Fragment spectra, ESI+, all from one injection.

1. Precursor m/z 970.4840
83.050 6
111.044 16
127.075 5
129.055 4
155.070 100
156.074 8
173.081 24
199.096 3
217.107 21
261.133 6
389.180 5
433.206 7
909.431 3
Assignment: Ion formula probably C44H76NO22+. It comes off at 5.6 min.
Peak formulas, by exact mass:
m/z 83.050 C5H7O+
m/z 111.044 C6H7O2+
m/z 127.075 C7H11O2+
m/z 129.055 C6H9O3+
m/z 173.081 C8H13O4+
m/z 217.107 C10H17O5+
m/z 261.133 C12H21O6+
m/z 389.180 C18H29O9+
m/z 433.206 C20H33O10+

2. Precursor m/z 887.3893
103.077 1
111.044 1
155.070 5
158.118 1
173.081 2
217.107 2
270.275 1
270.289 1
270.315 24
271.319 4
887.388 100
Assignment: Ion formula C40H64NaO20+; adduct and structure open. Another ion of the same compound would help confirm this. It comes off at 5.6 min.

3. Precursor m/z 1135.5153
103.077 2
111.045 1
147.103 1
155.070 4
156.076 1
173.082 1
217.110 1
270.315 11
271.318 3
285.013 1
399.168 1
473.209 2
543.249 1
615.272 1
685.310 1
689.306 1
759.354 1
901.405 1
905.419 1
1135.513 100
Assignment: Small ions: 111.045 C6H7O2+, 103.077 C5H11O2+. It comes off at 5.7 min.

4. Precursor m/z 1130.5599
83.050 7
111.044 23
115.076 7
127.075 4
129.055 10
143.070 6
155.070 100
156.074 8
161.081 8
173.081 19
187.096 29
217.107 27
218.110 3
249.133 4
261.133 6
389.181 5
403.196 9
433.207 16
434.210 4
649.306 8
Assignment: Ion formula probably C51H88NO26+. It comes off at 5.7 min.
Peak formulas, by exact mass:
m/z 83.050 C5H7O+
m/z 111.044 C6H7O2+
m/z 115.076 C6H11O2+
m/z 127.075 C7H11O2+
m/z 129.055 C6H9O3+
m/z 143.070 C7H11O3+
m/z 161.081 C7H13O4+
m/z 173.081 C8H13O4+
m/z 187.096 C9H15O4+
m/z 217.107 C10H17O5+
m/z 249.133 C11H21O6+
m/z 261.133 C12H21O6+
m/z 389.181 C18H29O9+
m/z 403.196 C19H31O9+
m/z 433.207 C20H33O10+
m/z 649.306 C30H49O15+

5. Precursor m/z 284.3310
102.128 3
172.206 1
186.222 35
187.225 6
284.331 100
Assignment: Ion formula probably C19H42N+. It comes off at 5.7 min.
Peak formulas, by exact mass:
m/z 102.128 C6H16N+
m/z 186.222 C12H28N+
m/z 284.331 C19H42N+ precursor

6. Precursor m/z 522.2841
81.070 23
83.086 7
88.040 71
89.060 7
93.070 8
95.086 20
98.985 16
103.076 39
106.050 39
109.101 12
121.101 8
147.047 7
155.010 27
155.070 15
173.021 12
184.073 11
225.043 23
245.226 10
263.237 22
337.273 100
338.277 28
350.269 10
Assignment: Tentatively the lipid LPS 18:2 (C24H44NO9P, [M+H]+). It comes off at 5.8 min.
Peak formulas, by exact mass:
m/z 81.070 C6H9+
m/z 83.086 C6H11+
m/z 88.040 C3H6NO2+
m/z 89.060 C4H9O2+
m/z 93.070 C7H9+
m/z 95.086 C7H11+
m/z 98.985 H4O4P+
m/z 103.076 C5H11O2+
m/z 106.050 C3H8NO3+
m/z 109.101 C8H13+
m/z 121.101 C9H13+
m/z 155.010 C3H8O5P+
m/z 173.021 C3H10O6P+
m/z 184.073 C5H15NO4P+
m/z 245.226 C18H29+
m/z 263.237 C18H31O+
m/z 337.273 C21H37O3+
m/z 350.269 C21H36NO3+

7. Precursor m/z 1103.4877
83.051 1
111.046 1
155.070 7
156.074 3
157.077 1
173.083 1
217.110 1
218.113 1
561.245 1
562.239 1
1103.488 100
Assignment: Ion formula probably C52H79O25+. This scan alone may not settle the call. It comes off at 5.9 min.
Peak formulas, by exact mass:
m/z 83.051 C5H7O+
m/z 111.046 C6H7O2+
m/z 217.110 C10H17O5+
m/z 1103.488 C52H79O25+ precursor
Structure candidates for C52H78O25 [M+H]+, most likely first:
COCC1OC(OC2C(COCc3ccccc3)OC(C)C(OC)C2OC)C(OC)C(OC)C1OC1OC(CO)C(OC2OC(CO)C(OC3OC4COC(c5ccccc5)OC4C(O)C3O)C(O)C2O)C(OC)C1OC, p=11%
not listed, p=89%

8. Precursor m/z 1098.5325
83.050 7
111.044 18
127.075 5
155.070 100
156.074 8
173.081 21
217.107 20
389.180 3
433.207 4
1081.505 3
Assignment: Ion C50H84NO25+, likely [M+NH4]+ of C50H80O25; structure open. It comes off at 5.9 min.
Peak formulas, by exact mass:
m/z 83.050 C5H7O+
m/z 111.044 C6H7O2+
m/z 127.075 C7H11O2+
m/z 173.081 C8H13O4+
m/z 217.107 C10H17O5+
m/z 433.207 C20H33O10+

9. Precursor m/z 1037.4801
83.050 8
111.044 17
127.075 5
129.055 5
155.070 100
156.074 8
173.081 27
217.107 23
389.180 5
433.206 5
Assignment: Ion formula probably C48H77O24+. It comes off at 5.9 min.
Peak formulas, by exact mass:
m/z 83.050 C5H7O+
m/z 111.044 C6H7O2+
m/z 127.075 C7H11O2+
m/z 129.055 C6H9O3+
m/z 173.081 C8H13O4+
m/z 217.107 C10H17O5+
m/z 389.180 C18H29O9+
m/z 433.206 C20H33O10+

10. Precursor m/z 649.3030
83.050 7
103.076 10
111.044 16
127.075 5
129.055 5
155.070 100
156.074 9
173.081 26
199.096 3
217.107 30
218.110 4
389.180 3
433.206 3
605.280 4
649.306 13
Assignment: Ion formula probably C30H49O15+. It comes off at 5.9 min.
Peak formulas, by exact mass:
m/z 83.050 C5H7O+
m/z 103.076 C5H11O2+
m/z 111.044 C6H7O2+
m/z 127.075 C7H11O2+
m/z 129.055 C6H9O3+
m/z 173.081 C8H13O4+
m/z 217.107 C10H17O5+
m/z 649.306 C30H49O15+ precursor
Structure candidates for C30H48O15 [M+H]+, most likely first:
O=C1CCCCC(=O)OCCOCCOC(=O)CCCCC(=O)OCCOCCOC(=O)CCCCC(=O)OCCOCCO1 (in silico), p=22%
not listed, p=78%

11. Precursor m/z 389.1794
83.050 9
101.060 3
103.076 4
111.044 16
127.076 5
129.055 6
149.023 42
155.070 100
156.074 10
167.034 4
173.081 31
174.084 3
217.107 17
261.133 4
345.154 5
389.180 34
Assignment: Tentatively 1,4,7,14,17-pentaoxacyclotricosane-8,13,18,23-tetrone, O=C1CCCCC(=O)OCCOC(=O)CCCCC(=O)OCCOCCO1 (C18H28O9, [M+H]+). It comes off at 5.9 min.
Peak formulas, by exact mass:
m/z 83.050 C5H7O+
m/z 111.044 C6H7O2+
m/z 127.076 C7H11O2+
m/z 129.055 C6H9O3+
m/z 149.023 C8H5O3+
m/z 167.034 C8H7O4+
m/z 173.081 C8H13O4+
m/z 217.107 C10H17O5+
m/z 345.154 C16H25O8+
m/z 389.180 C18H29O9+ precursor
Structure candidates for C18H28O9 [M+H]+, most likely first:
1,4,7,14,17-pentaoxacyclotricosane-8,13,18,23-tetrone, O=C1CCCCC(=O)OCCOC(=O)CCCCC(=O)OCCOCCO1, p=65%
not listed, p=35%

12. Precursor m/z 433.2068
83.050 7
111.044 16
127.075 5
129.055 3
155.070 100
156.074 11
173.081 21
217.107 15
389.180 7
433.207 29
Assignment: Tentatively 1,4,7,14,17,20-hexaoxacyclohexacosane-8,13,21,26-tetrone, O=C1CCCCC(=O)OCCOCCOC(=O)CCCCC(=O)OCCOCCO1 (C20H32O10, [M+H]+). Class: Carboxylic acids and derivatives. It comes off at 5.9 min.
Peak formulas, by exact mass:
m/z 83.050 C5H7O+
m/z 111.044 C6H7O2+
m/z 127.075 C7H11O2+
m/z 173.081 C8H13O4+
m/z 217.107 C10H17O5+
m/z 389.180 C18H29O9+
m/z 433.207 C20H33O10+ precursor
Structure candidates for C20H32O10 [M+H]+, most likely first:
1,4,7,14,17,20-hexaoxacyclohexacosane-8,13,21,26-tetrone, O=C1CCCCC(=O)OCCOCCOC(=O)CCCCC(=O)OCCOCCO1, p=67%
not listed, p=33%

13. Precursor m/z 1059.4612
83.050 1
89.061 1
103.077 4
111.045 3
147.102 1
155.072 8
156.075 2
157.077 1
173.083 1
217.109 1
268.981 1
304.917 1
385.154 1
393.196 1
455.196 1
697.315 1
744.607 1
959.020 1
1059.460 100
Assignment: Ion C48H76NaO24+, likely [M+Na]+ of C48H76O24; structure open. Another ion of the same compound would help confirm this. It comes off at 5.9 min.
Peak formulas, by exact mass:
m/z 83.050 C5H7O+
m/z 89.061 C4H9O2+
m/z 103.077 C5H11O2+
m/z 111.045 C6H7O2+
m/z 147.102 C7H15O3+
m/z 173.083 C8H13O4+
m/z 217.109 C10H17O5+
m/z 385.154 C18H25O9+
m/z 1059.460 C48H76NaO24+ precursor

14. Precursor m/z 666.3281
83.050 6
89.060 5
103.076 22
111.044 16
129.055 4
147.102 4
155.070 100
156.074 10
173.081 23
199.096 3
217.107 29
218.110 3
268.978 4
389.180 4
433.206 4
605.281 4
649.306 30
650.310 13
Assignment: Ion formula probably C30H52NO15+. This scan alone may not settle the call. It comes off at 5.9 min.
Peak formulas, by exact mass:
m/z 83.050 C5H7O+
m/z 89.060 C4H9O2+
m/z 103.076 C5H11O2+
m/z 111.044 C6H7O2+
m/z 129.055 C6H9O3+
m/z 173.081 C8H13O4+
m/z 217.107 C10H17O5+
m/z 268.978 C6H5O12+
m/z 605.281 C28H45O14+
m/z 649.306 C30H49O15+

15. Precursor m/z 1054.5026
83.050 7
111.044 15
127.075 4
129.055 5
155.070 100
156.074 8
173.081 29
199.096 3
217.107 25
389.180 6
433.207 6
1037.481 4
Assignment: Ion formula probably C48H80NO24+. It comes off at 5.9 min.
Peak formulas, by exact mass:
m/z 83.050 C5H7O+
m/z 111.044 C6H7O2+
m/z 127.075 C7H11O2+
m/z 129.055 C6H9O3+
m/z 173.081 C8H13O4+
m/z 217.107 C10H17O5+
m/z 389.180 C18H29O9+
m/z 433.207 C20H33O10+
m/z 1037.481 C48H77O24+

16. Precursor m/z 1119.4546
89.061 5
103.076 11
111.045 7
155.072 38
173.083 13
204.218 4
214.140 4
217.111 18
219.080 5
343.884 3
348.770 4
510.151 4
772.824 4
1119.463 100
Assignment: Ion formula probably C50H80KO25+. Another ion of the same compound would help confirm this. It comes off at 5.9 min.

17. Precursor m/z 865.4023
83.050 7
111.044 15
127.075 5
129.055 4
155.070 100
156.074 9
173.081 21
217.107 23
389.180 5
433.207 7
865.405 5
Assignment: Ion formula probably C40H65O20+. It comes off at 5.9 min.
Peak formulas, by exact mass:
m/z 83.050 C5H7O+
m/z 111.044 C6H7O2+
m/z 127.075 C7H11O2+
m/z 129.055 C6H9O3+
m/z 173.081 C8H13O4+
m/z 217.107 C10H17O5+
m/z 389.180 C18H29O9+
m/z 433.207 C20H33O10+
m/z 865.405 C40H65O20+ precursor

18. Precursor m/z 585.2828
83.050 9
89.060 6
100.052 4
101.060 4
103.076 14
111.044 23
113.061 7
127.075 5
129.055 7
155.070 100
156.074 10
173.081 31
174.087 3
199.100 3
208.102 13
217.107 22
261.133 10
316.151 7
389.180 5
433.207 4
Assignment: Small ions: 113.061 C6H9O2+, 89.060 C4H9O2+. It comes off at 5.9 min.

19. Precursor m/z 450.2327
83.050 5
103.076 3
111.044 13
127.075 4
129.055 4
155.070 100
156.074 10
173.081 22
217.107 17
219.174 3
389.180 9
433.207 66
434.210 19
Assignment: Likely 1,4,7,14,17,20-hexaoxacyclohexacosane-8,13,21,26-tetrone, O=C1CCCCC(=O)OCCOCCOC(=O)CCCCC(=O)OCCOCCO1 (C20H32O10, [M+NH4]+). Class: Carboxylic acids and derivatives. It comes off at 6.0 min.
Peak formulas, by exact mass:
m/z 83.050 C5H7O+
m/z 111.044 C6H7O2+
m/z 173.081 C8H13O4+
m/z 217.107 C10H17O5+
m/z 389.180 C18H29O9+
m/z 433.207 C20H33O10+
Structure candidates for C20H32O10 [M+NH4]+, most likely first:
1,4,7,14,17,20-hexaoxacyclohexacosane-8,13,21,26-tetrone, O=C1CCCCC(=O)OCCOCCOC(=O)CCCCC(=O)OCCOCCO1, p=74%
not listed, p=26%

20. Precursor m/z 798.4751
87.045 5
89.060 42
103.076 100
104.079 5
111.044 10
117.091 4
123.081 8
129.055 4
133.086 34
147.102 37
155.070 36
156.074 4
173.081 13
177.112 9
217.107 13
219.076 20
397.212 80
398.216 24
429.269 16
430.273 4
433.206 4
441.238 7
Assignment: Small ions: 89.060 C4H9O2+, 87.045 C4H7O2+. Commonly read as 89.060 (polyethylene glycol unit), though other structures fit. It comes off at 6.1 min.

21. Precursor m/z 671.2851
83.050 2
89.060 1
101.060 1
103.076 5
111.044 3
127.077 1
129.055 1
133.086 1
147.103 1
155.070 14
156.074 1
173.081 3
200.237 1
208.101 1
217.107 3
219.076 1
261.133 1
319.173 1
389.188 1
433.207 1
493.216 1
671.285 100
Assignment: Ion C30H48NaO15+, likely [M+Na]+ of C30H48O15; structure open. Class: Carboxylic acids and derivatives. Another ion of the same compound would help confirm this. It comes off at 6.1 min.
Peak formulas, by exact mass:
m/z 83.050 C5H7O+
m/z 89.060 C4H9O2+
m/z 101.060 C5H9O2+
m/z 103.076 C5H11O2+
m/z 111.044 C6H7O2+
m/z 127.077 C7H11O2+
m/z 129.055 C6H9O3+
m/z 133.086 C6H13O3+
m/z 147.103 C7H15O3+
m/z 173.081 C8H13O4+
m/z 493.216 C18H37O15+
m/z 671.285 C30H48NaO15+ precursor

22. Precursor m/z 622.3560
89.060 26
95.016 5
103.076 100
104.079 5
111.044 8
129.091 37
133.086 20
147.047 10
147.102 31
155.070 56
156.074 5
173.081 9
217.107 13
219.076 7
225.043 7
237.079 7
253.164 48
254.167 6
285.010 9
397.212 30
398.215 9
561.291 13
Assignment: Ranked ion formulas (unconfirmed): C33H52NO10+ 0.11. Small ions: 89.060 C4H9O2+. Commonly read as 89.060 (polyethylene glycol unit), though other structures fit. It comes off at 6.2 min.

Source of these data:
Organism or sample type: Homo sapiens
MS platform: Q Exactive
Study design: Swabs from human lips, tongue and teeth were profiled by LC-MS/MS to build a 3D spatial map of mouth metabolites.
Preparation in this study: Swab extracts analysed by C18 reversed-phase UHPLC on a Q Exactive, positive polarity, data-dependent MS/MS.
Material: mouth swab
Method: C18 RP-UHPLC, Q Exactive, positive mode
Study: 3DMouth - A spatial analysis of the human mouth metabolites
